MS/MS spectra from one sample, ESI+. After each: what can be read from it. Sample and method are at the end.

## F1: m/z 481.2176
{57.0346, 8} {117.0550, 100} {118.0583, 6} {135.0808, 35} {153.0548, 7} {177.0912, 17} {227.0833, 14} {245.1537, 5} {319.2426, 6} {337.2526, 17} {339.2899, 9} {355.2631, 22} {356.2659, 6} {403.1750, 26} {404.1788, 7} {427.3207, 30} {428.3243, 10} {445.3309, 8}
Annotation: Small ions: 135.0808 C9H11O+, 117.0550 C5H9O3+. Observed at 10.8 min.

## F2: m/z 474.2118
{100.1129, 100} [C6H14N+] {157.1015, 13} [C12H13+] {170.0451, 15} [C7H8NO4+] {185.1327, 28} [C14H17+] {211.1121, 21} [C15H15O+] {213.1280, 30} [C15H17O+] {237.1276, 18} [C17H17O+] {239.1066, 15} [C16H15O2+] {253.1225, 13} [C17H17O2+] {265.1226, 24} [C18H17O2+] {281.1180, 19} [C18H17O3+] {283.1329, 14} [C18H19O3+] {318.1492, 27} {336.1600, 27} [C21H22NO3+] {346.1446, 23} [C22H20NO3+] {364.1548, 31} [C22H22NO4+] {376.2595, 77} {396.1794, 13} [C20H28O8+•]
Annotation: Tentative composition C25H32NO8+. Observed at 10.8 min.

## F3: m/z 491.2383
{109.0653, 31} [C7H9O+] {115.0759, 37} [C6H11O2+] {118.1231, 56} [C6H16NO+] {121.0653, 74} [C8H9O+] {149.0602, 33} [C9H9O2+] {176.1073, 78} [C11H14NO+] {185.1330, 31} [C14H17+] {213.1277, 48} [C15H17O+] {232.0971, 100} [C13H14NO3+] {265.1231, 34} [C18H17O2+] {281.1174, 45} [C18H17O3+] {289.1048, 45} [C11H17N2O7+] {318.1497, 35} {346.1445, 27} [C22H20NO3+] {364.1545, 62} [C22H22NO4+] {377.1215, 31} {382.1650, 49} [C22H24NO5+] {453.2252, 33} [C22H33N2O8+ loss of C3H2]
Annotation: Tentative composition C25H35N2O8+. Observed at 10.8 min.

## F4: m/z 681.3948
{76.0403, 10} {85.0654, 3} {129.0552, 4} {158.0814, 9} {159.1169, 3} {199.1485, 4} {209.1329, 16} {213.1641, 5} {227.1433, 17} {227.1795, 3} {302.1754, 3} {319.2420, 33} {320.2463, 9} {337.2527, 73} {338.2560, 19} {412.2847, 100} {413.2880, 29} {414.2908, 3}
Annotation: Candidate ion formulas, none certain: C35H57N2O11+ (95% of fragment height). Observed at 10.8 min.

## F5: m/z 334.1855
{69.0709, 29} [C5H9+] {71.0865, 10} [C5H11+] {73.0658, 21} [C4H9O+] {101.0605, 27} [C5H9O2+] {105.0707, 16} [C8H9+] {107.0499, 12} [C7H7O+] {115.0758, 100} [C6H11O2+] {116.0791, 8} {117.0552, 11} [C5H9O3+] {129.0551, 23} [C6H9O3+] {129.0913, 7} [C7H13O2+] {134.0972, 7} {143.0707, 47} {146.0272, 11} {157.0862, 27} [C8H13O3+] {171.1019, 14} [C9H15O3+] {187.0967, 8} [C9H15O4+] {216.1059, 12}
Annotation: Likely formula C15H24O7 ([M+NH4]+, ion C15H28NO7+). Observed at 10.8 min.

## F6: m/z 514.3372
{59.0503, 11} [C3H7O+] {101.0606, 4} {103.0759, 4} [C5H11O2+] {105.0706, 5} [C8H9+] {117.0549, 5} [C5H9O3+] {134.0971, 5} {135.0810, 4} [C9H11O+] {143.0706, 5} {159.1380, 3} {186.2216, 3} {245.1536, 5} [C16H21O2+] {335.2365, 4} [C24H31O+] {337.2526, 8} [C24H33O+] {355.2632, 100} [C24H35O2+] {356.2666, 27} {373.2729, 4} [C24H37O3+] {396.1905, 18} {443.2780, 8}
Annotation: Likely formula C27H44O8 ([M+NH4]+, ion C27H48NO8+). Likely class: Steroids and steroid derivatives. Observed at 10.9 min.
Ranked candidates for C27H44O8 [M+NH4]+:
CC(CCC(=O)OC(=O)C(O)CO)C1CCC2C3C(O)CC4CC(O)CCC4(C)C3CC(O)C12C 0.09
CC(CCC(=O)O)C1CCC2C3C(O)CC4CC(OC(=O)OCCO)CCC4(C)C3CC(O)C12C (in silico) 0.04
not listed 0.87

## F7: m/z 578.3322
{76.0403, 23} [C2H6NO2+] {115.0759, 42} [C6H11O2+] {117.0550, 40} [C5H9O3+] {129.0552, 12} [C6H9O3+] {135.0809, 26} [C9H11O+] {158.0813, 18} [C7H12NO3+] {173.0964, 23} [C12H13O+] {191.1072, 14} [C12H15O2+] {209.1173, 25} [C12H17O3+] {211.1489, 11} [C16H19+] {215.1799, 23} [C16H23+] {229.1596, 15} [C16H21O+] {321.2583, 31} [C24H33+] {337.2527, 12} [C24H33O+] {339.2684, 62} [C24H35O+] {340.2715, 16} {414.3004, 100} [C26H40NO3+] {415.3040, 30}
Annotation: Likely formula C31H47NO9 ([M+H]+, ion C31H48NO9+). Likely class: Steroids and steroid derivatives. Observed at 10.9 min.

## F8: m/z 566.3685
{117.0550, 5} [C5H9O3+] {132.0660, 34} [C5H10NO3+] {150.0763, 10} [C5H12NO4+] {215.1797, 7} [C16H23+] {229.1594, 5} [C16H21O+] {321.2580, 20} {322.2613, 6} {337.2534, 7} {339.2684, 30} [C24H35O+] {340.2714, 9} {355.2633, 14} [C24H35O2+] {396.2900, 8} {470.3265, 100} [C29H44NO4+ loss of C2H8O4] {471.3299, 39} {472.3329, 6} {488.3370, 21} [C29H46NO5+ loss of C2H6O3] {489.3395, 7} {530.3474, 11} [C31H48NO6+ loss of 2 H2O]
Annotation: Tentative composition C31H52NO8+. Observed at 10.9 min.

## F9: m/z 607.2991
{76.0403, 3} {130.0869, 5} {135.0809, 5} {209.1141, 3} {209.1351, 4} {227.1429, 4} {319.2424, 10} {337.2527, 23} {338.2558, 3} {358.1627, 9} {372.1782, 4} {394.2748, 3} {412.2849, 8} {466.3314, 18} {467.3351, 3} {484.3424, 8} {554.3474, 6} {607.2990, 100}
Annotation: Small ions: 135.0809 C9H11O+, 130.0869 C6H12NO2+, 76.0403 C2H6NO2+. Observed at 10.9 min.

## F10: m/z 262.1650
{55.0554, 9} {73.0658, 13} [C4H9O+] {86.0609, 13} {97.1019, 12} [C7H13+] {105.0706, 36} [C8H9+] {115.0758, 100} [C6H11O2+] {116.0793, 8} {120.0813, 41} {129.0548, 6} [C6H9O3+] {134.0969, 24} {143.0857, 7} [C11H11+] {146.0275, 9} {159.1170, 32} {183.1172, 7} {187.1119, 39} {188.1154, 7} {201.1277, 44} {202.1313, 8}
Annotation: Tentative composition C12H24NO5+. The call may need more than this one scan. Observed at 10.9 min.

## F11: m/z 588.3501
{130.0851, 3} {134.0968, 10} [C9H12N+] {135.0985, 4} {136.0395, 2} {204.1390, 3} {205.1417, 2} {319.2422, 5} [C24H31+] {337.2528, 8} {412.2863, 3} {466.3322, 8} {484.3421, 5} {502.3523, 5} [C28H49NNaO5+ loss of C3H2O3] {527.2981, 14} [C29H44NaO7+ loss of C2H7NO] {528.3300, 100} [C29H47NNaO6+ loss of C2H4O2] {529.3333, 35} {530.3364, 4} {572.3557, 3} {588.3503, 100} [C31H51NNaO8+ precursor]
Annotation: Likely formula C31H51NO8 ([M+Na]+, ion C31H51NNaO8+). Observed at 10.9 min.

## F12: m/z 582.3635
{117.0551, 91} [C5H9O3+] {132.0660, 17} {146.0273, 16} {192.0329, 31} {317.2265, 11} [C24H29+] {321.2581, 12} {335.2372, 46} {336.2410, 13} {339.2684, 22} [C24H35O+] {353.2476, 43} {354.2515, 12} {355.2630, 16} [C24H35O2+] {469.2948, 24} [C29H41O5+] {470.3277, 100} [C29H44NO4+] {471.3305, 26} {488.3382, 35} [C29H46NO5+ loss of C2H6O4] {529.3162, 14} [C31H45O7+ loss of 2 H2O + NH3] {530.3487, 20}
Annotation: Tentative composition C31H52NO9+. Observed at 10.9 min.

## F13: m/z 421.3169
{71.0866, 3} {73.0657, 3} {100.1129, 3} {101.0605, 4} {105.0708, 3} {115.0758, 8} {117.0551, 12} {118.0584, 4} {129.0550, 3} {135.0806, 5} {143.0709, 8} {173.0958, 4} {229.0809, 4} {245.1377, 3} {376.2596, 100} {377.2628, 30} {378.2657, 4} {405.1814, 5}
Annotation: Candidate ion formulas, none certain: C23H41N4O3+ (68% of fragment height). Mass differences fit C2H7N to 376.2596. Small ions: 117.0551 C5H9O3+, 115.0758 C6H11O2+. Observed at 10.9 min.

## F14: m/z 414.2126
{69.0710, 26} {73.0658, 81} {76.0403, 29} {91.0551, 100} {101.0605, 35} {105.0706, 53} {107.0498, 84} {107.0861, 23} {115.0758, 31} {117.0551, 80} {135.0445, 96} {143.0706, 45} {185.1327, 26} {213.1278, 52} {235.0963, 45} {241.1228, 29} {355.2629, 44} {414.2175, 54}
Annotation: Candidate ion formulas, none certain: C20H32NO8+ (77% of fragment height). Small ions: 117.0551 C5H9O3+, 115.0758 C6H11O2+, 107.0861 C8H11+, 107.0498 C7H7O+, 105.0706 C8H9+, 101.0605 C5H9O2+, 91.0551 C7H7+, 76.0403 C2H6NO2+. Commonly read as 91.0551 (benzyl or tropylium), though other structures fit. Observed at 10.9 min.

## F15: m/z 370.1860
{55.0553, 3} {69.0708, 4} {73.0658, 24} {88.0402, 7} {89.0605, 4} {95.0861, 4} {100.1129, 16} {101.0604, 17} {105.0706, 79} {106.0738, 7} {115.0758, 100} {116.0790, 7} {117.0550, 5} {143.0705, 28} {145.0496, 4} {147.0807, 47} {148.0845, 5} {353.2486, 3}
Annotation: Candidate ion formulas, none certain: C18H28NO7+ (77% of fragment height). Under C18H28NO7+: peaks explained: 147.0807 C10H11O+, 117.0550 C5H9O3+, 115.0758 C6H11O2+, 105.0706 C8H9+, 101.0604 C5H9O2+, 89.0605 C4H9O2+, 73.0658 C4H9O+. Observed at 10.9 min.

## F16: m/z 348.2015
{60.0455, 3} {73.0658, 15} [C4H9O+] {83.0864, 4} {87.0450, 6} [C4H7O2+] {95.0865, 2} {97.1020, 5} [C7H13+] {101.0605, 7} [C5H9O2+] {105.0706, 6} [C8H9+] {115.0758, 100} [C6H11O2+] {116.0792, 6} {117.0552, 3} {129.0551, 4} {129.0915, 10} [C7H13O2+] {143.0707, 22} {165.0916, 3} {171.1017, 6} [C9H15O3+] {181.0861, 3} {261.1826, 3}
Annotation: Likely formula C16H26O7 ([M+NH4]+, ion C16H30NO7+). Observed at 10.9 min.

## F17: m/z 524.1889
{76.0403, 22} [C2H6NO2+] {132.1024, 30} [C6H14NO2+] {135.0811, 20} [C9H11O+] {209.1333, 10} [C16H17+] {213.1642, 10} [C16H21+] {227.0834, 100} {227.1435, 10} [C16H19O+] {228.0867, 13} {229.0804, 17} {319.2422, 27} {320.2467, 10} {337.2526, 50} {338.2563, 20} {355.2633, 11} {412.2847, 15} {468.3468, 19} {469.3505, 11} {524.1870, 14} [C26H31NNaO9+ precursor]
Annotation: Likely formula C26H31NO9 ([M+Na]+, ion C26H31NNaO9+). Another ion of the same compound would help confirm this. Observed at 10.9 min.

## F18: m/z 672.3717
{89.0604, 5} {117.0550, 5} [C5H9O3+] {121.0656, 5} [C8H9O+] {134.0970, 6} [C9H12N+] {227.0825, 5} {337.2519, 9} {452.2768, 7} [C26H39NNaO4+] {470.2873, 6} [C26H41NNaO5+] {524.3349, 96} [C30H47NNaO5+] {525.3385, 28} {526.3432, 5} {542.3450, 27} [C30H49NNaO6+] {543.3469, 7} {584.3555, 100} [C32H51NNaO7+ loss of C3H4O3] {585.3597, 39} {586.3499, 6} {612.3452, 6} {672.3757, 17} [C35H55NNaO10+ precursor]
Annotation: Likely formula C35H55NO10 ([M+Na]+, ion C35H55NNaO10+). Likely class: Steroids and steroid derivatives. Another ion of the same compound would help confirm this. Observed at 10.9 min.

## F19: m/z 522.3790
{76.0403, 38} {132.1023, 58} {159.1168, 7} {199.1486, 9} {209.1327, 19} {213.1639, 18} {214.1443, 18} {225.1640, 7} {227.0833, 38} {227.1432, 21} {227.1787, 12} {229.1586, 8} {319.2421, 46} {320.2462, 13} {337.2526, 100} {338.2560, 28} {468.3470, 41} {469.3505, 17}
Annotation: Ion formula C30H52NO6+; adduct and structure open. Observed at 10.9 min.

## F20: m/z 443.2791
{95.0864, 13} [C7H11+] {100.1127, 14} {101.0604, 14} [C5H9O2+] {105.0705, 47} [C8H9+] {107.0865, 12} [C8H11+] {115.0757, 17} [C6H11O2+] {117.0551, 10} [C5H9O3+] {133.1015, 10} [C10H13+] {145.1016, 10} [C11H13+] {159.1170, 11} [C12H15+] {213.1638, 14} [C16H21+] {245.1537, 15} [C16H21O2+] {247.1692, 13} [C16H23O2+] {319.2437, 10} [C24H31+] {337.2527, 15} [C24H33O+] {355.2631, 100} [C24H35O2+ loss of C3H4O3] {356.2664, 25} {427.3205, 11}
Annotation: Tentative composition C27H39O5+. Observed at 10.9 min.
Ranked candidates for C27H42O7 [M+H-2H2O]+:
CC(=O)C(=O)OC1CCC2(C)C(C1)CC(O)C1C2CC(O)C2(C)C(C(C)CCC(=O)O)CCC12 0.23
COC(=O)CCC(C)C1CCC2C3C(OC=O)CC4CC(O)CCC4(C)C3CC(OC=O)C12C 0.04
not listed 0.73

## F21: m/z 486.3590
{73.0657, 16} [C4H9O+] {76.0403, 44} [C2H6NO2+] {105.0705, 24} [C8H9+] {107.0498, 22} [C7H7O+] {115.0758, 87} [C6H11O2+] {132.1023, 57} [C6H14NO2+] {135.0807, 16} [C9H11O+] {209.1336, 20} [C16H17+] {213.1635, 21} [C16H21+] {214.1453, 23} [C11H20NO3+] {227.0834, 28} {229.0806, 59} {319.2421, 53} {337.2529, 100} [C24H33O+] {338.2561, 27} {366.1428, 22} {421.0554, 17} {468.3468, 35} [C30H46NO3+ loss of H2O]
Annotation: Likely formula C30H51NO6 ([M+H-2H2O]+, ion C30H48NO4+). Likely class: Steroids and steroid derivatives. Observed at 10.9 min.

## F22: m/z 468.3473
{76.0403, 56} [C2H6NO2+] {105.0706, 23} [C8H9+] {115.0757, 16} [C6H11O2+] {132.1025, 65} [C6H14NO2+] {135.0810, 21} [C9H11O+] {143.0706, 14} {209.1337, 22} [C16H17+] {213.1638, 19} [C16H21+] {214.1449, 21} [C11H20NO3+] {227.0837, 41} {227.1435, 24} [C16H19O+] {227.1792, 12} [C17H23+] {229.0808, 13} {319.2424, 55} [C24H31+] {320.2471, 13} {337.2529, 100} [C24H33O+] {338.2563, 34} {468.3470, 27} [C30H46NO3+ precursor]
Annotation: Tentative composition C30H46NO3+. Possibly formed in the source. Observed at 11.0 min.

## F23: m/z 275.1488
{57.0346, 14} [C3H5O+] {61.0295, 4} {69.0709, 3} {71.0865, 5} [C5H11+] {73.0658, 4} {85.0291, 3} {97.0655, 3} {97.1020, 3} {101.0605, 3} {105.0705, 16} [C8H9+] {111.1173, 2} {115.0758, 3} {117.0550, 100} [C5H9O3+] {118.0585, 6} {129.0551, 3} {145.0497, 4} {159.0653, 43} [C7H11O4+] {160.0683, 3}
Annotation: Likely formula C13H22O6 ([M+H]+, ion C13H23O6+). Observed at 11.0 min.

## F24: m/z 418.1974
{97.1019, 22} [C7H13+] {101.0604, 4} [C5H9O2+] {111.0445, 11} [C6H7O2+] {115.0758, 7} [C6H11O2+] {117.0550, 100} [C5H9O3+] {118.0585, 6} {129.0551, 13} [C6H9O3+] {135.0811, 4} [C9H11O+] {143.0705, 10} {167.0681, 10} {171.0653, 7} [C8H11O4+] {177.0911, 4} {185.1176, 4} {227.0837, 4} {287.1280, 9} [C17H19O4+] {376.2591, 16} {403.1750, 41} [C20H25N3O6+•] {404.1787, 11}
Annotation: Tentative composition C21H28N3O6+. Observed at 11.0 min.

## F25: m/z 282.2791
{57.0710, 22} {67.0552, 14} [C5H7+] {69.0709, 22} [C5H9+] {73.0658, 23} [C4H9O+] {81.0707, 21} [C6H9+] {83.0499, 14} [C5H7O+] {83.0862, 18} [C6H11+] {89.0606, 25} {91.0550, 19} [C7H7+] {95.0863, 27} [C7H11+] {105.0705, 36} [C8H9+] {109.1016, 14} [C8H13+] {115.0758, 50} {117.0549, 53} {121.1016, 25} [C9H13+] {135.0806, 23} {193.0865, 13} {282.2790, 100} [C18H36NO+ precursor]
Annotation: Tentative composition C18H36NO+. Observed at 11.0 min.

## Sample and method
Source: Fusarium fujikuroi
Acquired on: Q Exactive
Material: culture extract
Medium: high-nitrogen ICI medium (60 mM NH4NO3)
Treatment: unconditioned medium control
Study: Fusarium
